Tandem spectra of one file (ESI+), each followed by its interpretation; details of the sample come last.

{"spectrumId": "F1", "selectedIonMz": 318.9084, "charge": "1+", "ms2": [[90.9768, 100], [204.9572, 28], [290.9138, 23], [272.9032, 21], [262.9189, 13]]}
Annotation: Likely inorganic or metal-containing ion. Observed at 35 s.

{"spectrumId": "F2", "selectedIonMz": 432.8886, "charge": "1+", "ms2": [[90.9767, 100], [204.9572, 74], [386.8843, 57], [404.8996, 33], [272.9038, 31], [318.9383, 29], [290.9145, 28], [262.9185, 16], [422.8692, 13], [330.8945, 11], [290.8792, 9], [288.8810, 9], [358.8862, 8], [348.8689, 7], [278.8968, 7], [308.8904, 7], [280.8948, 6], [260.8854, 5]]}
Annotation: Likely inorganic or metal-containing ion. Observed at 35 s.

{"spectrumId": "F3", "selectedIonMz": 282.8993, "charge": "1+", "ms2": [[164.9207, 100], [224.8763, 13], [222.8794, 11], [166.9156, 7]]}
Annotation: Likely inorganic or metal-containing ion. Observed at 38 s.

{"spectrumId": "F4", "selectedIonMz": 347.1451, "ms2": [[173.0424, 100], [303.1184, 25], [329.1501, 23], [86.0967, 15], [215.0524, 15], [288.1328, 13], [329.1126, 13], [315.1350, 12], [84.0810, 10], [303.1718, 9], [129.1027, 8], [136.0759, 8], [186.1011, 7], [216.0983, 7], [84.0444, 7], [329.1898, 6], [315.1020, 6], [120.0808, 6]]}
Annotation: Ion formula C14H23N2O8+; adduct and structure open. This scan alone may not settle the call. Observed at 41 s.

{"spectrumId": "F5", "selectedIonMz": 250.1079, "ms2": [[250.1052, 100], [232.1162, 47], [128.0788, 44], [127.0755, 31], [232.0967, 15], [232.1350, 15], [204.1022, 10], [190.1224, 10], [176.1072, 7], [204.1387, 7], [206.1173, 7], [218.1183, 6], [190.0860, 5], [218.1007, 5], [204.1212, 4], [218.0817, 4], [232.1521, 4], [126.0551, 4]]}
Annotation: Ion formula probably C13H16NO4+. May be an in-source fragment. Observed at 41 s.

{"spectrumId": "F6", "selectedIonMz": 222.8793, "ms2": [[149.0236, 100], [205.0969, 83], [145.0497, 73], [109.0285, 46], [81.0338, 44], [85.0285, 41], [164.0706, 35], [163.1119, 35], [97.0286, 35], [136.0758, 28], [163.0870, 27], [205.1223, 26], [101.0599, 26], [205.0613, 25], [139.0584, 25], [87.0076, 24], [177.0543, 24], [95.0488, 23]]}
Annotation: Unknown. Observed at 49 s.

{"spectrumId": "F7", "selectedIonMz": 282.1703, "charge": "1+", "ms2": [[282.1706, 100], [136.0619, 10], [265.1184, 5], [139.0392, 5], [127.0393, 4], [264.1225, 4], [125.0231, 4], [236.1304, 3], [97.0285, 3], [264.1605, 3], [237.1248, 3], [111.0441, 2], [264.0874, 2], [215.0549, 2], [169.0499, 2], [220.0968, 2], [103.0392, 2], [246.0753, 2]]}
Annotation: Ion formula probably C15H24NO4+. Observed at 68 s.

{"spectrumId": "F8", "selectedIonMz": 444.1499, "charge": "1+", "ms2": [[409.1149, 100], [391.0998, 71], [363.1088, 60, "C18H19O8+ (loss of CH7NO3)"], [345.0975, 60, "C18H17O7+ (loss of CH9NO4)"], [427.1272, 54], [317.1028, 37, "C17H17O6+"], [327.0861, 36, "C18H15O6+"], [381.1210, 32], [373.0875, 32], [299.0913, 30, "C17H15O5+"], [335.1143, 26], [391.1411, 25], [327.1234, 24], [127.0392, 23, "C6H7O3+"], [363.0701, 22], [301.1076, 22, "C17H17O5+"], [373.1286, 21], [345.1348, 21]]}
Annotation: Likely formula C19H22O11 ([M+NH4]+, ion C19H26NO11+). Observed at 128 s.

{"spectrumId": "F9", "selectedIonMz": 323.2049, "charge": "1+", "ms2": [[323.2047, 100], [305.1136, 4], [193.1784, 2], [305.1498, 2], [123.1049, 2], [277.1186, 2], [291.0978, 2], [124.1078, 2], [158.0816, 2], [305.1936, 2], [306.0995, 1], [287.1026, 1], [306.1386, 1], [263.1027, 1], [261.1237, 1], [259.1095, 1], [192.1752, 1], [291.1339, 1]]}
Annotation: Ion formula probably C18H28NO4+. What was isolated is the M+1 isotope of that ion. Observed at 129 s.

{"spectrumId": "F10", "selectedIonMz": 432.1508, "charge": "1+", "ms2": [[397.1139, 100, "C18H21O10+ (loss of H2O + NH3)"], [379.1026, 86, "C18H19O9+ (loss of 2 H2O + NH3)"], [333.0974, 78, "C17H17O7+ (loss of CH9NO4)"], [351.1080, 75, "C17H19O8+ (loss of CH7NO3)"], [361.0903, 53], [305.1027, 35, "C16H17O6+"], [315.0863, 35, "C17H15O6+"], [369.1188, 34, "C17H21O9+ (loss of CH5NO2)"], [287.0915, 34, "C16H15O5+"], [361.1296, 33], [379.1438, 32], [415.1242, 30, "C18H23O11+ (loss of NH3)"], [245.0812, 28], [259.0963, 25, "C15H15O4+"], [291.0865, 22, "C15H15O6+"], [319.0818, 22, "C16H15O7+"], [379.0645, 22], [289.1072, 21, "C16H17O5+"]]}
Annotation: Likely formula C18H22O11 ([M+NH4]+, ion C18H26NO11+). Observed at 133 s.

{"spectrumId": "F11", "selectedIonMz": 226.1077, "ms2": [[226.1075, 100, "precursor"], [208.0609, 40], [152.1072, 30, "C9H14NO+ (loss of C2H2O3)"], [180.1017, 21, "C10H14NO2+ (loss of CH2O2)"], [208.0964, 19, "C11H14NO3+ (loss of H2O)"], [198.1134, 18, "C10H16NO3+ (loss of CO)"], [103.0755, 15, "C5H11O2+"], [166.1227, 11], [194.0449, 11], [209.1396, 8], [208.1319, 8], [166.0862, 8, "C9H12NO2+ (loss of C2H4O2)"], [84.0810, 7, "C5H10N+"], [124.0758, 7, "C7H10NO+"], [137.0600, 6, "C8H9O2+ (loss of C3H7NO2)"], [89.0599, 6, "C4H9O2+"], [183.1119, 5], [138.0916, 5, "C8H12NO+ (loss of C3H4O3)"]]}
Annotation: Likely formula C11H15NO4 ([M+H]+, ion C11H16NO4+). Observed at 165 s.

{"spectrumId": "F12", "selectedIonMz": 344.1345, "charge": "1+", "ms2": [[311.1138, 100], [293.1031, 71], [265.1080, 70, "C14H17O5+ (loss of CH5NO3)"], [247.0969, 48, "C14H15O4+ (loss of CH7NO4)"], [283.1186, 45, "C14H19O6+ (loss of CH3NO2)"], [329.1238, 38], [219.1017, 34, "C13H15O3+"], [205.0859, 31, "C12H13O3+"], [251.0923, 29, "C13H15O5+ (loss of C2H7NO3)"], [293.1390, 29], [275.0926, 25], [311.1498, 24], [177.0909, 23, "C11H13O2+"], [233.0815, 22, "C13H13O4+"], [237.1126, 20, "C13H17O4+"], [275.1287, 18], [191.1067, 18, "C12H15O2+"], [163.0757, 17, "C10H11O2+"]]}
Annotation: Ion formula probably C15H22NO8+. Observed at 206 s.

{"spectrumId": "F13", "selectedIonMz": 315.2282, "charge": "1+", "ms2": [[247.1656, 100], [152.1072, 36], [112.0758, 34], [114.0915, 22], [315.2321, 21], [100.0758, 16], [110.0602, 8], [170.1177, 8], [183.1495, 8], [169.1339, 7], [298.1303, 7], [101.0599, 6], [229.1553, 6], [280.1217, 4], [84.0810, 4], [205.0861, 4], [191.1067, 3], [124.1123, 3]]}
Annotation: Losses from the precursor: C5H8 to 247.1656. Formula candidates: C16H31N2O4+ (81% of fragment height). Top candidate: [M+H]+ of C16H30N2O4. Under C16H31N2O4+: assigned ions: 247.1656 C11H23N2O4+, 229.1553 C11H21N2O3+, 183.1495 C10H19N2O+, 170.1177 C9H16NO2+, 169.1339 C9H17N2O+, 152.1072 C9H14NO+, 114.0915 C6H12NO+, 112.0758 C6H10NO+, 110.0602 C6H8NO+, 101.0599 C5H9O2+, 100.0758 C5H10NO+, 84.0810 C5H10N+. Observed at 208 s.

{"spectrumId": "F14", "selectedIonMz": 377.1460, "charge": "1+", "ms2": [[377.1454, 100, "precursor"], [243.0879, 95, "C12H11N4O2+"], [359.1584, 8], [172.0867, 8, "C10H10N3+"], [99.0442, 8, "C5H7O2+"], [359.1236, 8], [324.1161, 7], [216.0774, 6, "C11H10N3O2+"], [296.1216, 6], [342.1273, 6], [360.1500, 5], [345.1450, 5], [313.1147, 5, "C12H17N4O6+ (loss of C5H4)"], [278.1100, 5], [137.0600, 4, "C8H9O2+"], [109.0650, 4, "C7H9O+"], [95.0493, 4], [314.1337, 4]]}
Annotation: [M+H]+ of C17H20N4O6; best candidate, uncertain: Riboflavin, Cc1cc2nc3c(=O)[nH]c(=O)nc-3n(CC(O)C(O)C(O)CO)c2cc1C. Likely class: Pteridines and derivatives. Observed at 218 s.
Structure candidates for C17H20N4O6 [M+H]+, most likely first: 56% Riboflavin, Cc1cc2nc3c(=O)[nH]c(=O)nc-3n(CC(O)C(O)C(O)CO)c2cc1C; 5% Cc1ccc2c(nc3c(=O)[nH]c(=O)nc-3n2CC(O)C(O)C(O)CO)c1C; 39% none of these

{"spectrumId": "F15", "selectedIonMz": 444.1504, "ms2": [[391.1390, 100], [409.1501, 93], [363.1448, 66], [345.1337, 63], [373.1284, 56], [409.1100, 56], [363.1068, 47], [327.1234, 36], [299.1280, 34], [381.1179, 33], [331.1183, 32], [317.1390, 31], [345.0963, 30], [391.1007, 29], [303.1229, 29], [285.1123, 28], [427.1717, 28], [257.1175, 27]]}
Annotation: Likely formula C19H22O11 ([M+NH4]+, ion C19H26NO11+). Observed at 228 s.

{"spectrumId": "F16", "selectedIonMz": 356.1706, "charge": "1+", "ms2": [[127.0755, 100, "C7H11O2+"], [321.1333, 17, "C17H21O6+ (loss of H2O + NH3)"], [89.0599, 15, "C4H9O2+"], [250.1301, 13], [131.0704, 13, "C6H11O3+"], [339.1444, 13, "C17H23O7+ (loss of NH3)"], [103.0391, 11, "C4H7O3+"], [303.1228, 9, "C17H19O5+ (loss of 2 H2O + NH3)"], [275.1278, 9, "C16H19O4+ (loss of CH7NO3)"], [324.1682, 9], [303.1592, 8], [133.0860, 8, "C6H13O3+"], [117.0547, 7, "C5H9O3+"], [101.0598, 6, "C5H9O2+"], [321.0968, 6], [208.1193, 6], [293.1385, 5, "C16H21O5+ (loss of CH5NO2)"], [257.1172, 5, "C16H17O3+ (loss of CH9NO4)"]]}
Annotation: Likely formula C17H22O7 ([M+NH4]+, ion C17H26NO7+). This scan alone may not settle the call. Observed at 262 s.

{"spectrumId": "F17", "selectedIonMz": 458.2023, "charge": "1+", "ms2": [[423.1669, 100], [103.0391, 92, "C4H7O3+"], [405.1548, 84, "C21H25O8+ (loss of 2 H2O + NH3)"], [117.0548, 73, "C5H9O3+"], [377.1599, 67, "C20H25O7+ (loss of CH7NO3)"], [359.1489, 50, "C20H23O6+ (loss of CH9NO4)"], [345.1334, 46, "C19H21O6+"], [363.1442, 45, "C19H23O7+ (loss of C2H9NO3)"], [391.1389, 41, "C20H23O8+ (loss of CH9NO2)"], [395.1758, 39], [331.1542, 37, "C19H23O5+"], [299.1285, 37, "C18H19O4+"], [317.1392, 36, "C18H21O5+"], [387.1400, 36], [327.1229, 34, "C19H19O5+"], [373.1285, 33, "C20H21O7+ (loss of CH11NO3)"], [409.1517, 33], [341.1387, 31, "C20H21O5+"]]}
Annotation: Ion formula C21H32NO10+; adduct and structure open. Observed at 319 s.

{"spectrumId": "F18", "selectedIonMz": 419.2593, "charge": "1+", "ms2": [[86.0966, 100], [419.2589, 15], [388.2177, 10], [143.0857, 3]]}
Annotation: Losses from the precursor: CH5N to 388.2177. Fragments with one fitting formula: 86.0966 C5H12N+. Possible markers: 86.0966 (leucine or isoleucine immonium). Observed at 384 s.

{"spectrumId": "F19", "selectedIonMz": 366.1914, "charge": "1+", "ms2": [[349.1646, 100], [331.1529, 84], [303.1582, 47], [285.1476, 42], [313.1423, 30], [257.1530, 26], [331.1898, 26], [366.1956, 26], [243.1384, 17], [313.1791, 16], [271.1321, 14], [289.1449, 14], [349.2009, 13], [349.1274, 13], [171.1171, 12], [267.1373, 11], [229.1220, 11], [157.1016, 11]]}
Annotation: Likely formula C19H24O6 ([M+NH4]+, ion C19H28NO6+). Observed at 401 s.

{"spectrumId": "F20", "selectedIonMz": 325.2012, "charge": "1+", "ms2": [[247.1331, 100, "C15H19O3+ (loss of C3H10O2)"], [115.0390, 99, "C5H7O3+"], [142.0947, 95], [117.0547, 87, "C5H9O3+"], [141.0911, 79, "C8H13O2+"], [289.1800, 77, "C18H25O3+ (loss of 2 H2O)"], [159.1173, 75, "C12H15+"], [145.1014, 74, "C11H13+"], [121.1013, 70, "C9H13+"], [275.1644, 69, "C17H23O3+ (loss of CH6O2)"], [205.1227, 68, "C13H17O2+"], [187.1119, 66], [257.1533, 66, "C17H21O2+ (loss of CH8O3)"], [119.0857, 62, "C9H11+"], [133.1013, 58, "C10H13+"], [233.1176, 54], [143.0340, 54, "C6H7O4+"], [149.0966, 53, "C10H13O+"]]}
Annotation: Likely formula C18H28O5 ([M+H]+, ion C18H29O5+). Observed at 449 s.

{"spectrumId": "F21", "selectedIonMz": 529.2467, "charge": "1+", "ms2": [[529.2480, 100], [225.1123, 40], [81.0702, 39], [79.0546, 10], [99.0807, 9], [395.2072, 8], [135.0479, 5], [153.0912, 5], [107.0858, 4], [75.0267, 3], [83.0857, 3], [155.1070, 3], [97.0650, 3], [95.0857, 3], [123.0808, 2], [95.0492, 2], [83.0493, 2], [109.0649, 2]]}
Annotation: Formula candidates: C26H41O9S+ (100% of fragment height). Under C26H41O9S+: main product ions: 395.2072 C21H31O7+, 225.1123 C12H17O4+, 155.1070 C9H15O2+, 153.0912 C9H13O2+, 135.0479 C5H11O2S+, 123.0808 C8H11O+, 109.0649 C7H9O+, 107.0858 C8H11+, 99.0807 C6H11O+, 97.0650 C6H9O+, 95.0857 C7H11+, 95.0492 C6H7O+, 83.0857 C6H11+, 83.0493 C5H7O+, 81.0702 C6H9+, 79.0546 C6H7+, 75.0267 C3H7S+. Observed at 487 s.

{"spectrumId": "F22", "selectedIonMz": 283.1907, "charge": "1+", "ms2": [[147.1170, 100, "C11H15+"], [223.1694, 70, "C14H23O2+ (loss of C2H4O2)"], [121.1013, 63, "C9H13+"], [205.1590, 48, "C14H21O+ (loss of C2H6O3)"], [145.1013, 23, "C11H13+"], [219.1381, 19, "C14H19O2+ (loss of C2H8O2)"], [105.0700, 19, "C8H9+"], [119.0858, 17, "C9H11+"], [85.0650, 17, "C5H9O+"], [187.1484, 14, "C14H19+ (loss of C2H8O4)"], [133.1015, 13, "C10H13+"], [107.0857, 13, "C8H11+"], [173.1325, 12, "C13H17+"], [167.1070, 12, "C10H15O2+"], [123.0806, 12, "C8H11O+"], [83.0858, 11, "C6H11+"], [135.1169, 11, "C10H15+"], [181.1225, 11, "C11H17O2+"]]}
Annotation: Likely formula C16H26O4 ([M+H]+, ion C16H27O4+). Observed at 494 s.

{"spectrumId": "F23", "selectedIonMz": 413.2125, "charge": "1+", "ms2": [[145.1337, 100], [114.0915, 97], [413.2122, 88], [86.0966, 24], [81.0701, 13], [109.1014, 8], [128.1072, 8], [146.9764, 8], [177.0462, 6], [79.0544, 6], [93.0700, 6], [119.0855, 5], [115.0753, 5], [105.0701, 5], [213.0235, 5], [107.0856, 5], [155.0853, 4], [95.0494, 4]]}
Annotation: Fragments with one fitting formula: 145.1337 C7H17N2O+, 128.1072 C7H14NO+, 119.0855 C9H11+, 115.0753 C6H11O2+, 114.0915 C6H12NO+, 109.1014 C8H13+, 105.0701 C8H9+, 93.0700 C7H9+, 86.0966 C5H12N+, 81.0701 C6H9+, 79.0544 C6H7+. Possible markers: 86.0966 (leucine or isoleucine immonium). Observed at 495 s.

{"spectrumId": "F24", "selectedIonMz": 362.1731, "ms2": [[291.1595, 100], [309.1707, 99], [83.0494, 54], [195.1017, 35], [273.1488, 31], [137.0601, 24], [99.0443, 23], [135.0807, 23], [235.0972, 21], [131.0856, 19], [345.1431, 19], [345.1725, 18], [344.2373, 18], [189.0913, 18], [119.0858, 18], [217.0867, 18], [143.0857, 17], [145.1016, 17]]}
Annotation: Formula candidates: C16H29NO6P+ (88% of fragment height). Under C16H29NO6P+: main product ions: 217.0867 C13H13O3+, 195.1017 C11H15O3+, 189.0913 C12H13O2+, 145.1016 C11H13+, 143.0857 C11H11+, 137.0601 C8H9O2+, 135.0807 C9H11O+, 131.0856 C10H11+, 119.0858 C9H11+, 99.0443 C5H7O2+, 83.0494 C5H7O+. Observed at 500 s.

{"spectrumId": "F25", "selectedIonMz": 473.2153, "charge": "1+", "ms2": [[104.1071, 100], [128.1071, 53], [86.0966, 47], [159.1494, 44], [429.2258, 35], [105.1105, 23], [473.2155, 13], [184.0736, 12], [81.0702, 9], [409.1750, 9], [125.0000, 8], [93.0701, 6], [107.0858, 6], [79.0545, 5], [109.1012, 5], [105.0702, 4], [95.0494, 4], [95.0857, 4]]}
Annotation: Losses from the precursor: CO2 to 429.2258. Fragments with one fitting formula: 159.1494 C8H19N2O+, 128.1071 C7H14NO+, 107.0858 C8H11+, 104.1071 C5H14NO+, 93.0701 C7H9+, 86.0966 C5H12N+, 81.0702 C6H9+, 79.0545 C6H7+. Possible markers: 104.1071 (choline). Formula candidates: C22H29N6O6+ (87% of fragment height). Observed at 502 s.

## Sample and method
Source given for the study: Ocean Environmental Samples
MS platform: Q Exactive
Study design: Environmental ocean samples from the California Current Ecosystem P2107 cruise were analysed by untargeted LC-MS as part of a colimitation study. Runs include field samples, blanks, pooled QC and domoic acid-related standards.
Sample metadata: method: Q Exactive
Title: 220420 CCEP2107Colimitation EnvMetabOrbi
Tags: Ocean
Repository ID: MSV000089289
